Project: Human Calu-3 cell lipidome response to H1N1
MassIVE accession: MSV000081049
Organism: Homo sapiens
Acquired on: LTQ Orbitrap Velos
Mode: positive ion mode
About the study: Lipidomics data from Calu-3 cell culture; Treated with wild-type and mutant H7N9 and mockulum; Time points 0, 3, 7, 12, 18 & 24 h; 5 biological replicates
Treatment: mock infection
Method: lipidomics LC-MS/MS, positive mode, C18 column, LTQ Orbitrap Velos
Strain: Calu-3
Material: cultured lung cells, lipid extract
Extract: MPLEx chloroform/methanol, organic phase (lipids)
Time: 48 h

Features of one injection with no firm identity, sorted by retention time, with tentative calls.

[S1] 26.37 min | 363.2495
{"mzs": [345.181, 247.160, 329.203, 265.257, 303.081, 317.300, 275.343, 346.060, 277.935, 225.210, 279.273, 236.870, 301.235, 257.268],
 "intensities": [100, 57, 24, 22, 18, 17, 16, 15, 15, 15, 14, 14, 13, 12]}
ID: Tentative composition C20H36NaO4+. A better scan would help confirm this. Much of the strong signal is not assigned to this ion.

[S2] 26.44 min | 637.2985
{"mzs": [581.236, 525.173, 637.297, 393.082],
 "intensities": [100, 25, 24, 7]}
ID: Mass differences fit C4H8 to 581.236. Formula candidates: C34H46NaO10+ (100% of fragment height); C36H45O10+ (94% of fragment height). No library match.

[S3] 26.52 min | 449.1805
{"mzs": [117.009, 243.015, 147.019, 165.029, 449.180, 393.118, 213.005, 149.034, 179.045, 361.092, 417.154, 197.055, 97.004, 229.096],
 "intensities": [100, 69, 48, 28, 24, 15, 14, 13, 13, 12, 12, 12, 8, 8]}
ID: Mass differences fit CH4O to 417.154, C4H8 to 393.118. No confident formula. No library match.

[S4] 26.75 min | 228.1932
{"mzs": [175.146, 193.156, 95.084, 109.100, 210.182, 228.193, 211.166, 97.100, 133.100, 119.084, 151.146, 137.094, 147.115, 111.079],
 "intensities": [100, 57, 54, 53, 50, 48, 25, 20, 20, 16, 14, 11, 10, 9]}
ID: Mass differences fit NH3 to 211.166, H2O to 210.182, H2O + NH3 to 193.156. No confident formula. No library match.

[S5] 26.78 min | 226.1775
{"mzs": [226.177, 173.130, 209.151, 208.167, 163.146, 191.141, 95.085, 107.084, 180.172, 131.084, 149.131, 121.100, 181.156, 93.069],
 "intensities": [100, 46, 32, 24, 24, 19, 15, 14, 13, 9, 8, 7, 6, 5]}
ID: Mass differences fit NH3 to 209.151, H2O to 208.167, H2O + NH3 to 191.141, CH2O2 to 180.172. No confident formula. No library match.

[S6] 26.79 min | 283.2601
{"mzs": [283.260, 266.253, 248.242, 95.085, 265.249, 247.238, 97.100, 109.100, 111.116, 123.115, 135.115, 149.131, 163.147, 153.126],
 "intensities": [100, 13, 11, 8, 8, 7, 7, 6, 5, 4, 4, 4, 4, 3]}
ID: Mass differences fit H2O to 265.249, 2 H2O to 247.238. No confident formula. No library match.

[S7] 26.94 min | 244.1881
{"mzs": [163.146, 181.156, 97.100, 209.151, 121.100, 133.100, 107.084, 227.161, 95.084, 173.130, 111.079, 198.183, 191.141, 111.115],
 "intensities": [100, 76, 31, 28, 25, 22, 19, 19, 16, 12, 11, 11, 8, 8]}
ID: Mass differences fit NH3 to 227.161, H2O + NH3 to 209.151, CH2O2 to 198.183. No confident formula. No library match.

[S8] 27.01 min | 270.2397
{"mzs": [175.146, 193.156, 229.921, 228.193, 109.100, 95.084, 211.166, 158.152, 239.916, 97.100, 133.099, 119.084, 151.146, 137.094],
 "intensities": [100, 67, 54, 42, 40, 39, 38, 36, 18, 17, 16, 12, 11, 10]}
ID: Mass differences fit C3H6 to 228.193, C3H9N to 211.166. No confident formula. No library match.

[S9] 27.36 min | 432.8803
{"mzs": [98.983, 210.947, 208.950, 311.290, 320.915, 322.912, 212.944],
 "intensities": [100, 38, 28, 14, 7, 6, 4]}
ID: Likely inorganic or metal-containing ion.

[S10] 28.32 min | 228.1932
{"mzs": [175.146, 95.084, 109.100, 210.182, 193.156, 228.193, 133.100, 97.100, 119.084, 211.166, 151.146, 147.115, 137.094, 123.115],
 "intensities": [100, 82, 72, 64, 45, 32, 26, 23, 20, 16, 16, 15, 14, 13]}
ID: Mass differences fit NH3 to 211.166, H2O to 210.182, H2O + NH3 to 193.156. No confident formula. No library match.

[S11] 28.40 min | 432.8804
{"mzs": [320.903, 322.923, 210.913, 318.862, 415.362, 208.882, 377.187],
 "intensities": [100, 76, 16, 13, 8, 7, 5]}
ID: Likely inorganic or metal-containing ion. A better scan would help confirm this.

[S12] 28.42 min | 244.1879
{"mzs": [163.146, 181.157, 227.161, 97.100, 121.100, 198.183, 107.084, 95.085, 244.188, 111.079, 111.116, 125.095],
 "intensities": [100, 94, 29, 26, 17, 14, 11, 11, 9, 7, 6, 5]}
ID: Mass differences fit NH3 to 227.161, CH2O2 to 198.183. No confident formula. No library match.

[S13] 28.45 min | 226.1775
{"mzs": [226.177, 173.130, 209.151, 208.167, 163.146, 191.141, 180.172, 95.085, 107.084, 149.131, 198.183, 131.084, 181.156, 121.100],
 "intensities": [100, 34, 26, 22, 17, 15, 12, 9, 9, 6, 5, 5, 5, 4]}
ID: Mass differences fit NH3 to 209.151, H2O to 208.167, H2O + NH3 to 191.141, CH2O2 to 180.172. Formula candidates: C11H25NNaO2+ (64% of fragment height). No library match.

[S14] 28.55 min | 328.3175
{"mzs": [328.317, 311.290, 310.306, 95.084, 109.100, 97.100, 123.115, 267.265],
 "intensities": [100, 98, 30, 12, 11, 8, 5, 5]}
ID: Mass differences fit NH3 to 311.290, H2O to 310.306. No confident formula. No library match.

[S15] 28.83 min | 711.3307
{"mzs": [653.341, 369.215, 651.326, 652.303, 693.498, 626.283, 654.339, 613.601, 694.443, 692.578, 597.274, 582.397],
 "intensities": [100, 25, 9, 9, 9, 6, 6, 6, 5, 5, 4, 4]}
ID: Formula candidates: C32H52N2NaO14+ (53% of fragment height). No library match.

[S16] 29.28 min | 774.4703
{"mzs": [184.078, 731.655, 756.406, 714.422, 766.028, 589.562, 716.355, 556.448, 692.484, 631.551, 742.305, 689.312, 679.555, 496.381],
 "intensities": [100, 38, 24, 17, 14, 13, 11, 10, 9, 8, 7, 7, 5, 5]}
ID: Tentative composition C43H69NO9P+. Much of the strong signal is not assigned to this ion.

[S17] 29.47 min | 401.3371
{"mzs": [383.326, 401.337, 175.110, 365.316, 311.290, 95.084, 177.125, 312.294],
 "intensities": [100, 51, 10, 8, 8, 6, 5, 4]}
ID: Mass differences fit H2O to 383.326. Formula candidates: C22H45N2O4+ (42% of fragment height). If right, neutral C22H44N2O4, [M+H]+. Under C22H45N2O4+: fragment formulas: 383.326 C22H43N2O3+, 365.316 C22H41N2O2+. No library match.

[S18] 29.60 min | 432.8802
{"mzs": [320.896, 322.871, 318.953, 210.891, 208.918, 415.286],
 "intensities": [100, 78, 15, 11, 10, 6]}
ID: Likely inorganic or metal-containing ion. A better scan would help confirm this.

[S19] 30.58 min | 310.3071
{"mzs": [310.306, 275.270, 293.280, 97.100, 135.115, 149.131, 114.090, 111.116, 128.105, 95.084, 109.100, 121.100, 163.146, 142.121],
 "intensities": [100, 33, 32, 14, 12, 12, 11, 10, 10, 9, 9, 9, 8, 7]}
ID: Mass differences fit NH3 to 293.280, H2O + NH3 to 275.270. No confident formula. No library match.

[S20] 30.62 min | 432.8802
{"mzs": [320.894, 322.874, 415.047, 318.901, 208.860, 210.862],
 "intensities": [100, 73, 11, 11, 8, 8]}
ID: Likely inorganic or metal-containing ion. A better scan would help confirm this.

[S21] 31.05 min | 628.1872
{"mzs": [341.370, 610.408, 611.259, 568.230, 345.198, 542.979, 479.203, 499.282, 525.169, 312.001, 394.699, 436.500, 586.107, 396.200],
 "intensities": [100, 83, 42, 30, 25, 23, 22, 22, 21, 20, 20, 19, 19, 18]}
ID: Tentative composition C27H34NO16+. A better scan would help confirm this.

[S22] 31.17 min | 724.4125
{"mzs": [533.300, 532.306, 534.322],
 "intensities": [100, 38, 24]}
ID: No confident formula. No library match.

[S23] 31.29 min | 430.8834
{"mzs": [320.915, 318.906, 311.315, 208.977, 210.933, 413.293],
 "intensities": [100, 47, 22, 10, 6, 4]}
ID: Likely inorganic or metal-containing ion. A better scan would help confirm this.

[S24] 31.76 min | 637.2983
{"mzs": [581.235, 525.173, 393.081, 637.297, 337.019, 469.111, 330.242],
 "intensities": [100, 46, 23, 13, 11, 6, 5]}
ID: Mass differences fit C4H8 to 581.235. Formula candidates: C34H46NaO10+ (91% of fragment height). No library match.

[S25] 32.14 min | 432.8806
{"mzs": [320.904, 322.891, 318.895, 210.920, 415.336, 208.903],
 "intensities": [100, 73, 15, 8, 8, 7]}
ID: Likely inorganic or metal-containing ion. A better scan would help confirm this.

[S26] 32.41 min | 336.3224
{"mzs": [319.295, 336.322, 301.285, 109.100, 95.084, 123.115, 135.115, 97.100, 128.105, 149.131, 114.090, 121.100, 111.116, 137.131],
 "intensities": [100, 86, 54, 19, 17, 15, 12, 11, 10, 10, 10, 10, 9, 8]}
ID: Mass differences fit NH3 to 319.295, H2O + NH3 to 301.285. No confident formula. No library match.

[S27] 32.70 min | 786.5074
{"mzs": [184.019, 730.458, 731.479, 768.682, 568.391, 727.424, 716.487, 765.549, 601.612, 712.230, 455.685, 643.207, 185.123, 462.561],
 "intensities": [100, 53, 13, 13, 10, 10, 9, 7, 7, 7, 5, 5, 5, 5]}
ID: Tentative composition C45H73NO8P+. Another ion of the same compound would help confirm this.

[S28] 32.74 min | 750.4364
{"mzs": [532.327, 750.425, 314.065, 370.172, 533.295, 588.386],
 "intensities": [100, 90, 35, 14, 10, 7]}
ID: Formula candidates: C47H60NO7+ (85% of fragment height). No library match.

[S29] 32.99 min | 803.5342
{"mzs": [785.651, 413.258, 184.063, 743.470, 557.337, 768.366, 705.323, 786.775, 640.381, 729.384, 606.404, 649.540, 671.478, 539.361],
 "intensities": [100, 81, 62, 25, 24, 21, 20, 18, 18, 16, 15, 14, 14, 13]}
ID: Tentative composition C45H76N2O8P+. A better scan would help confirm this.
